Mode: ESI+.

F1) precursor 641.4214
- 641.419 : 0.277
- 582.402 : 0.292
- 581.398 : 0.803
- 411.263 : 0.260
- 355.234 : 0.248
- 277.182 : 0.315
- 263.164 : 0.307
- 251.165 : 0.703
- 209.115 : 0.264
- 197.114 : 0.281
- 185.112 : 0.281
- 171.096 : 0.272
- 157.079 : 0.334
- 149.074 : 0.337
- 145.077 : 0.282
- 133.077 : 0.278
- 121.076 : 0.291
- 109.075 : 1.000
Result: Losses from the precursor: C2H4O2 to 581.398. Formula: undetermined. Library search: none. It comes off at 7.2 min.

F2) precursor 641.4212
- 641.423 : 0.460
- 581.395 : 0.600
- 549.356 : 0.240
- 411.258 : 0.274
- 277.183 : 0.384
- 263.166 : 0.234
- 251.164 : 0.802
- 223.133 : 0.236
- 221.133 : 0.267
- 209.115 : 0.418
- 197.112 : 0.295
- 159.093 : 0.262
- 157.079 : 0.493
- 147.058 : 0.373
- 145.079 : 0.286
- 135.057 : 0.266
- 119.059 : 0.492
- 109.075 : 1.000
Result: Losses from the precursor: C2H4O2 to 581.395. Formula: undetermined. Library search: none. It comes off at 7.2 min.

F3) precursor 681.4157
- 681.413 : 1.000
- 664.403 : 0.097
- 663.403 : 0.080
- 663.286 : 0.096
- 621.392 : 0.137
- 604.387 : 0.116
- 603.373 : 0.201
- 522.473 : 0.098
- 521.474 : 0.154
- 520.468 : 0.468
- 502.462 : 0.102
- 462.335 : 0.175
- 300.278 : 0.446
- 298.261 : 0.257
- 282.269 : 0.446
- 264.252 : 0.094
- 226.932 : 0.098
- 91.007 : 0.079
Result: Composition C42H58NaO6+; not identified further. This scan alone may not settle the call. It comes off at 7.2 min.

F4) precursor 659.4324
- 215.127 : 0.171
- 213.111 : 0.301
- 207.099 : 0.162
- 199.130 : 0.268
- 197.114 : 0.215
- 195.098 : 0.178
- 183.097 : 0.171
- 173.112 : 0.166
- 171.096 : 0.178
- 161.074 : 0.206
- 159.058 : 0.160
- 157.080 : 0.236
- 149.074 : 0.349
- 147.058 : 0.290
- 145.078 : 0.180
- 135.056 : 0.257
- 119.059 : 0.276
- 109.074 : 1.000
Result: Composition C42H59O6+; not identified further. Another ion of the same compound would help confirm this. Much of the strong signal is not assigned to this ion. It comes off at 7.3 min.

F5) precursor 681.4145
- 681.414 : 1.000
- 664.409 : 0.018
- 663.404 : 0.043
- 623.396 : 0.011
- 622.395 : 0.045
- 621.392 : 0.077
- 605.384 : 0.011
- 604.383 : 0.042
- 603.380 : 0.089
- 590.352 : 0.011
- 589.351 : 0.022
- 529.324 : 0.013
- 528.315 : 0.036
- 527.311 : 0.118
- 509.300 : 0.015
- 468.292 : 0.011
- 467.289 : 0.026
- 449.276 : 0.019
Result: Tentatively Fucoxanthin, CC(=O)OC1CC(C)(C)C(=C=CC(C)=CC=CC(C)=CC=CC=C(C)C=CC=C(C)C(=O)CC23OC2(C)CC(O)CC3(C)C)C(C)(O)C1 (C42H58O6, [M+Na]+). Likely class: Prenol lipids. It comes off at 7.3 min.
Chance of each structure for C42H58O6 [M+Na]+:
  Fucoxanthin, CC(=O)OC1CC(C)(C)C(=C=CC(C)=CC=CC(C)=CC=CC=C(C)C=CC=C(C)C(=O)CC23OC2(C)CC(O)CC3(C)C)C(C)(O)C1 (0.51)
  CC(=O)OC1CC(C)(C)C2(C=CC(C)=CC=CC(C)=CC=CC=C(C)C=CC=C(C)C(=O)CC34OC3(C)CC(O)CC4(C)C)OC2(C)C1 (0.03)
  none of these (0.46)
Assigned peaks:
  467.289: C31H40NaO2+
  529.324: C33H46NaO4+
  663.404: C42H56NaO5+ loss of H2O
  681.414: C42H58NaO6+ precursor

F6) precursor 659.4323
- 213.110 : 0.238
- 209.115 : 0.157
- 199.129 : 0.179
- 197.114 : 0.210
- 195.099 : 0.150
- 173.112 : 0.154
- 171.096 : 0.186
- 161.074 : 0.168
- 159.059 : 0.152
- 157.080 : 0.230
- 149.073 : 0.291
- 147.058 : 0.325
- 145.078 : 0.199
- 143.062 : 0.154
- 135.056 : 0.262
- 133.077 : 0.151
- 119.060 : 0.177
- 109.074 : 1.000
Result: Composition C42H59O6+; not identified further. Another ion of the same compound would help confirm this. Much of the strong signal is not assigned to this ion. It comes off at 7.3 min.

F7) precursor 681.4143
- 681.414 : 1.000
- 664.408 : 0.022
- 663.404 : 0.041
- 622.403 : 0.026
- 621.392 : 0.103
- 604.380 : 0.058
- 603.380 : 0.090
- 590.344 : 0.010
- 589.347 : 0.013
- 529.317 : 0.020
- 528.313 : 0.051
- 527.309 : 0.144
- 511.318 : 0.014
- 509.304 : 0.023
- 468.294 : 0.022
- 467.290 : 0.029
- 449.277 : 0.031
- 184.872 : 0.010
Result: Tentatively Fucoxanthin, CC(=O)OC1CC(C)(C)C(=C=CC(C)=CC=CC(C)=CC=CC=C(C)C=CC=C(C)C(=O)CC23OC2(C)CC(O)CC3(C)C)C(C)(O)C1 (C42H58O6, [M+Na]+). Likely class: Prenol lipids. It comes off at 7.4 min.
Chance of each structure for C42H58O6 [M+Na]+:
  Fucoxanthin, CC(=O)OC1CC(C)(C)C(=C=CC(C)=CC=CC(C)=CC=CC=C(C)C=CC=C(C)C(=O)CC23OC2(C)CC(O)CC3(C)C)C(C)(O)C1 (0.50)
  CC(=O)OC1CC(C)(C)C2(C=CC(C)=CC=CC(C)=CC=CC=C(C)C=CC=C(C)C(=O)CC34OC3(C)CC(O)CC4(C)C)OC2(C)C1 (0.03)
  none of these (0.47)
Assigned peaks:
  527.309: C33H44NaO4+
  663.404: C42H56NaO5+ loss of H2O
  681.414: C42H58NaO6+ precursor

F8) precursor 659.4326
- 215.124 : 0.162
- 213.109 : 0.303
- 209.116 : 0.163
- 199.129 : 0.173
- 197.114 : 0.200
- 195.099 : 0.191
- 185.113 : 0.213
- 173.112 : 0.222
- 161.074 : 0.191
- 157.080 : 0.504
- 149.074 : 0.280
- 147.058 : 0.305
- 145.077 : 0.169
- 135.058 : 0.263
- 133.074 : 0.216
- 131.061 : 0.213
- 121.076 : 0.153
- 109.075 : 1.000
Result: Composition C42H59O6+; not identified further. Another ion of the same compound would help confirm this. Much of the strong signal is not assigned to this ion. It comes off at 7.4 min.

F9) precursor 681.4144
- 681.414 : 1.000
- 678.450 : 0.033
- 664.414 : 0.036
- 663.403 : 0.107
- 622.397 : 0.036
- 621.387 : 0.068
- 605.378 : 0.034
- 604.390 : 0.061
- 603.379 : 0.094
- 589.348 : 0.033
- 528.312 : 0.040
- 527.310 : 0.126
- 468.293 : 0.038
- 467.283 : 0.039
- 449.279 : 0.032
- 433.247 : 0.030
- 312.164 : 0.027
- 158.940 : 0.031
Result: [M+Na]+ of C42H58O6; probably Fucoxanthin, CC(=O)OC1CC(C)(C)C(=C=CC(C)=CC=CC(C)=CC=CC=C(C)C=CC=C(C)C(=O)CC23OC2(C)CC(O)CC3(C)C)C(C)(O)C1 or a near isomer. Likely class: Prenol lipids. It comes off at 7.4 min.
Chance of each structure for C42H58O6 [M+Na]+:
  Fucoxanthin, CC(=O)OC1CC(C)(C)C(=C=CC(C)=CC=CC(C)=CC=CC=C(C)C=CC=C(C)C(=O)CC23OC2(C)CC(O)CC3(C)C)C(C)(O)C1 (0.48)
  CC(=O)OC1CC(C)(C)C2(C=CC(C)=CC=CC(C)=CC=CC=C(C)C=CC=C(C)C(=O)CC34OC3(C)CC(O)CC4(C)C)OC2(C)C1 (0.03)
  none of these (0.49)
Assigned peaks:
  433.247: C30H34NaO+
  449.279: C31H38NaO+
  527.310: C33H44NaO4+
  621.387: C40H54NaO4+ loss of C2H4O2
  663.403: C42H56NaO5+ loss of H2O

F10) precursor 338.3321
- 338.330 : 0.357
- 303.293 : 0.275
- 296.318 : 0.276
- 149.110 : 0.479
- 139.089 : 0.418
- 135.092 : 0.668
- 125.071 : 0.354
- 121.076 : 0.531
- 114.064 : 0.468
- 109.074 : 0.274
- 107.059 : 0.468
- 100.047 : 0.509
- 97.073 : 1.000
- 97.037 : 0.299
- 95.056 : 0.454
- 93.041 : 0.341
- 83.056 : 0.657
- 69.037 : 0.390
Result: Losses from the precursor: H2O + NH3 to 303.293, C2H2O to 296.318. Formula: undetermined. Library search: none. It comes off at 8.1 min.

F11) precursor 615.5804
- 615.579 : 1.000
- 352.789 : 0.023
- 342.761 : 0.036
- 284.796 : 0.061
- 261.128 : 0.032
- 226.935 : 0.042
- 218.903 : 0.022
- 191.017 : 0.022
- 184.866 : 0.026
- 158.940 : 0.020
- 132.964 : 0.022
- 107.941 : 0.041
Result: Likely inorganic or metal-containing ion. This scan alone may not settle the call. It comes off at 9.1 min.

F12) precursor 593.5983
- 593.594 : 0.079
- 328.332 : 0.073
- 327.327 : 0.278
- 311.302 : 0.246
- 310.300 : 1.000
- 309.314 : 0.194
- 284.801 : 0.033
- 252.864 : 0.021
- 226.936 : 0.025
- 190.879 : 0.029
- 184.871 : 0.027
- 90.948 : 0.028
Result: Ranked ion formulas (unconfirmed): C38H77N2O2+, score 0.25. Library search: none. It comes off at 9.2 min.

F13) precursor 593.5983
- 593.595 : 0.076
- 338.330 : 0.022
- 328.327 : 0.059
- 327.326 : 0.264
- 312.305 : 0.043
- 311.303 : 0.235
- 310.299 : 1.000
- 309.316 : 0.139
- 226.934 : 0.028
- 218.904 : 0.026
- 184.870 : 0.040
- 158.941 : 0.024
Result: Ranked ion formulas (unconfirmed): C38H77N2O2+, score 0.29. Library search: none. It comes off at 9.2 min.

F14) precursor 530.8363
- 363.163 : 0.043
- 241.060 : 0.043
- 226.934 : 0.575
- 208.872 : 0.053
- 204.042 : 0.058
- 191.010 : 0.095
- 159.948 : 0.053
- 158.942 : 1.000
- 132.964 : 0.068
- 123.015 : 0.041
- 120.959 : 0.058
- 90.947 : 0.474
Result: Likely inorganic or metal-containing ion. It comes off at 9.7 min.

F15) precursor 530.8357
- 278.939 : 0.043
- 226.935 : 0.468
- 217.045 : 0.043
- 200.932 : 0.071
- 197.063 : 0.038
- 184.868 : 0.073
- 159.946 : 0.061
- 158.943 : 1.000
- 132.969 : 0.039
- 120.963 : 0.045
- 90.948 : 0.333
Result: Likely inorganic or metal-containing ion. It comes off at 9.8 min.

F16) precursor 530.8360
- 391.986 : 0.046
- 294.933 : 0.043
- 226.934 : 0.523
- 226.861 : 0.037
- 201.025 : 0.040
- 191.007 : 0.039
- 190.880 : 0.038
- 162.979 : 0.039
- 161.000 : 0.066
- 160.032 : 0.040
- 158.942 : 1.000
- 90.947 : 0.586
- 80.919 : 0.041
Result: Likely inorganic or metal-containing ion. It comes off at 9.8 min.

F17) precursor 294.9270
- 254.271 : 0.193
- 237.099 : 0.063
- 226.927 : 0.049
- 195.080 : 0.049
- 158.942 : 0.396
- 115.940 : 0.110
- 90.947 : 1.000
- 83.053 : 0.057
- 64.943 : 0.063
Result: Likely inorganic or metal-containing ion. It comes off at 9.8 min.

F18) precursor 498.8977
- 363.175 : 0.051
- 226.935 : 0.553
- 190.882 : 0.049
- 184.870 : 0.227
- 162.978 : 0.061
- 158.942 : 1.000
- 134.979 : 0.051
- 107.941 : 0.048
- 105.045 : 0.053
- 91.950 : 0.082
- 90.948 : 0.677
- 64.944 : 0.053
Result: Likely inorganic or metal-containing ion. It comes off at 9.8 min.

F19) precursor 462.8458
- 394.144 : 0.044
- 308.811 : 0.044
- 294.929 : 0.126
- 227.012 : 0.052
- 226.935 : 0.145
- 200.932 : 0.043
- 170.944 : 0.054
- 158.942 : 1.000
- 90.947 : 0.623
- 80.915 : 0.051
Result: Likely inorganic or metal-containing ion. It comes off at 9.8 min.

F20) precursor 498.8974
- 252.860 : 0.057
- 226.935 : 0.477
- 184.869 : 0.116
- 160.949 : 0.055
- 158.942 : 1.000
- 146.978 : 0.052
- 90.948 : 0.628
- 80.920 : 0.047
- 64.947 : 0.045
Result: Likely inorganic or metal-containing ion. It comes off at 9.9 min.

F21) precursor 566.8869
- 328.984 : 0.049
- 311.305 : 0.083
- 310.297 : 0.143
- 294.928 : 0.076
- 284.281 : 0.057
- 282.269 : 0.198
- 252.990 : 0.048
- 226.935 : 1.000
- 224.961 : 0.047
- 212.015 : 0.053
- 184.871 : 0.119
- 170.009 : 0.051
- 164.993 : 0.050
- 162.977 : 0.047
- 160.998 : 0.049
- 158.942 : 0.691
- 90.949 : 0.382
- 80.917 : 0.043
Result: Likely inorganic or metal-containing ion. It comes off at 9.9 min.

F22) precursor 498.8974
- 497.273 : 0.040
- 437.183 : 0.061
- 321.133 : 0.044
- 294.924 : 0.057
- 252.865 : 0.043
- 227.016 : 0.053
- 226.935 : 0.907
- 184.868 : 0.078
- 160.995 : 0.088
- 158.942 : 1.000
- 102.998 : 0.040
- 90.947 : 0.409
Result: Likely inorganic or metal-containing ion. It comes off at 9.9 min.

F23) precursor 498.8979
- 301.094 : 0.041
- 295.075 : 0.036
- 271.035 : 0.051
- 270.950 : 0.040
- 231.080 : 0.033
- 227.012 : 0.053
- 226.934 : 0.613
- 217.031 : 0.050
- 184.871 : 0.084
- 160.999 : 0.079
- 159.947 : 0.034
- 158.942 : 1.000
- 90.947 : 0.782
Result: Likely inorganic or metal-containing ion. It comes off at 9.9 min.

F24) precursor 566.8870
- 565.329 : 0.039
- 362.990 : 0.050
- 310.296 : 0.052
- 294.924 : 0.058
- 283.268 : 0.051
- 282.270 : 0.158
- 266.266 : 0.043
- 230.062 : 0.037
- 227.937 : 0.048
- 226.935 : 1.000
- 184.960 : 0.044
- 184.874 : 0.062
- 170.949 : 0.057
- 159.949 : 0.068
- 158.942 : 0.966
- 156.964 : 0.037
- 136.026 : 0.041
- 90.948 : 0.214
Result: Likely inorganic or metal-containing ion. It comes off at 9.9 min.

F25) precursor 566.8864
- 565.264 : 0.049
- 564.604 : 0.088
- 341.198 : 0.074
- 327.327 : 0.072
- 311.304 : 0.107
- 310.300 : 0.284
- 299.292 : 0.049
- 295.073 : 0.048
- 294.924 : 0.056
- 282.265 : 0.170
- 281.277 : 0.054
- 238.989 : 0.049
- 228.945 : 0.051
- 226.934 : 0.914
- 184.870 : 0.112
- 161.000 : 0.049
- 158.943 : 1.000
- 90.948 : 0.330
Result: Likely inorganic or metal-containing ion. It comes off at 10.0 min.

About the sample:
Study organism: Rivulariaceae
Instrument: maXis
Study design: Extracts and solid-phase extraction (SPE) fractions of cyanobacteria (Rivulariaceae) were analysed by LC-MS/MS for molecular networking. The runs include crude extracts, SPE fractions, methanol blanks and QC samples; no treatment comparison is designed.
Run details: method: C18 reversed phase LC-MS/MS, maXis Q-TOF, ESI
Project: Cyanobacteria extracts and fractions - LC-MSMS
